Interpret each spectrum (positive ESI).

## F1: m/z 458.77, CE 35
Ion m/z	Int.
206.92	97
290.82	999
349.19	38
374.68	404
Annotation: Likely inorganic or metal-containing ion. A better scan would help confirm this. (p = 0.78). Observed at 331 s.

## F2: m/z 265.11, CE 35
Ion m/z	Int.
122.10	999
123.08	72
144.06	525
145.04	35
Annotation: Likely Thiamine, Cc1ncc(C[n+]2csc(CCO)c2C)c(N)n1 (C12H17N4OS, [M]+). Class: Diazines. A better scan would help confirm this. (p = 0.82). Observed at 334 s.
Candidates for C12H17N4OS [M]+, with the chance of each: Thiamine, Cc1ncc(C[n+]2csc(CCO)c2C)c(N)n1, p=0.82; none of these, p=0.18

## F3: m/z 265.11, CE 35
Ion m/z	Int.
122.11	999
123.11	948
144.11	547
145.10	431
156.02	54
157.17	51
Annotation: The ion is C12H17N4OS+. A better scan would help confirm this. Observed at 335 s.

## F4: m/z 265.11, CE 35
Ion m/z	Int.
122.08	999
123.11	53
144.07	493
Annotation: The ion is C12H17N4OS+. A better scan would help confirm this. Observed at 336 s.

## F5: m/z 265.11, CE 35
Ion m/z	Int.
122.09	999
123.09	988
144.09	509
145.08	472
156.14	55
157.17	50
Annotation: The ion is C12H17N4OS+. A better scan would help confirm this. Observed at 336 s.

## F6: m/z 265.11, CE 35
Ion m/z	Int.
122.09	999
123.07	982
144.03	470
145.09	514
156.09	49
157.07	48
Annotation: The ion is C12H17N4OS+. A better scan would help confirm this. Observed at 338 s.

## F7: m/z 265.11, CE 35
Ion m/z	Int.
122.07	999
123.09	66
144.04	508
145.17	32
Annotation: The ion is C12H17N4OS+. A better scan would help confirm this. Observed at 339 s.

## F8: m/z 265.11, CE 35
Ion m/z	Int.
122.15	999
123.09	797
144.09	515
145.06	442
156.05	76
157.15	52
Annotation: The ion is C12H17N4OS+. A better scan would help confirm this. Observed at 340 s.

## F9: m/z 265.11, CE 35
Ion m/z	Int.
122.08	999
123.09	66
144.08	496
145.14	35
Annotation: Likely Thiamine, Cc1ncc(C[n+]2csc(CCO)c2C)c(N)n1 (C12H17N4OS, [M]+). Class: Diazines. A better scan would help confirm this. (p = 0.82). Observed at 341 s.
Candidates for C12H17N4OS [M]+, with the chance of each: Thiamine, Cc1ncc(C[n+]2csc(CCO)c2C)c(N)n1, p=0.82; none of these, p=0.18

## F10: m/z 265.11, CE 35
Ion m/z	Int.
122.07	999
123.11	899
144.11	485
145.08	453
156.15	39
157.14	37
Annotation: The ion is C12H17N4OS+. A better scan would help confirm this. (p = 0.98). Observed at 341 s.

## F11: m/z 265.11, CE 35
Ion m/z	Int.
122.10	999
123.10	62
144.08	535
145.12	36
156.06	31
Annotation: The ion is C12H17N4OS+. A better scan would help confirm this. Observed at 342 s.

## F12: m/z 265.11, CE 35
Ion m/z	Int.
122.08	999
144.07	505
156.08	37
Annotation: Tentatively Thiamine, Cc1ncc(C[n+]2csc(CCO)c2C)c(N)n1 (C12H17N4OS, [M]+). A better scan would help confirm this. (p = 0.60). Observed at 344 s.
Candidates for C12H17N4OS [M]+, with the chance of each: Thiamine, Cc1ncc(C[n+]2csc(CCO)c2C)c(N)n1, p=0.60; Cc1nc(N)cc(C[n+]2csc(CCO)c2C)n1, p=0.03; none of these, p=0.37

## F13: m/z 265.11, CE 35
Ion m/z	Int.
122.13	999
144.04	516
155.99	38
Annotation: Tentative composition C12H17N4OS+. A better scan would help confirm this. Observed at 347 s.

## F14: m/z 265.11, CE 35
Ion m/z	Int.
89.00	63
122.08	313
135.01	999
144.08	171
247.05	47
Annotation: Tentative composition C12H17N4OS+. A better scan would help confirm this. Observed at 355 s.

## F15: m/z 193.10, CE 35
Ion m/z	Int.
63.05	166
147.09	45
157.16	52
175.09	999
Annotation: Tentative composition C10H13N2O2+. The call may need more than this one scan. Observed at 383 s.

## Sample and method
Listed for the study as a whole: Physcomitrium patens, blank sample
MS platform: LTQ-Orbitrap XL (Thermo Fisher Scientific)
Sample: organism: Physcomitrium patens; treatment: 15N treatment; strain: Gransden; tissue: gametophore
Study: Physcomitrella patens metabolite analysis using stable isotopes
